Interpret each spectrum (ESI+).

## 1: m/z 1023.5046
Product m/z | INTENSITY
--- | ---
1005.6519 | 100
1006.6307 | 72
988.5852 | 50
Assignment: Tentative composition C50H80NaO20+. This ion alone may not settle the call. Eluted at 12.2 min.

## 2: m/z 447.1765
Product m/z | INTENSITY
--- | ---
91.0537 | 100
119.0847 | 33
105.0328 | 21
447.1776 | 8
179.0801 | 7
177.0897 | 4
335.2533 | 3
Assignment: Fragments with one fitting formula: 119.0847 C9H11+, 91.0537 C7H7+. Commonly read as 91.0537 (benzyl or tropylium), though other structures fit. No formula scored well. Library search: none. Eluted at 12.5 min.

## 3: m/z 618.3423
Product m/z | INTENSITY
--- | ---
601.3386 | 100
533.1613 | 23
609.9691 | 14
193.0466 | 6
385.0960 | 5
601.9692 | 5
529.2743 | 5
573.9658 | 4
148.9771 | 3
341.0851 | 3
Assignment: Ion formula C30H52NO12+; adduct and structure open. This scan alone may not settle the call. Some main peaks are unassigned, so the spectrum may be mixed. Eluted at 12.8 min.

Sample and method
Species: Homo sapiens
MS platform: LTQ Orbitrap Velos
Preparation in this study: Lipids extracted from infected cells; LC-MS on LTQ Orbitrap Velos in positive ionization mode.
This injection: treatment: mock infection; material: cells; strain: 2B4; dose: MOI 5; method: lipidomics, positive ionization, LTQ Orbitrap Velos; time: 36 h post-infection
Data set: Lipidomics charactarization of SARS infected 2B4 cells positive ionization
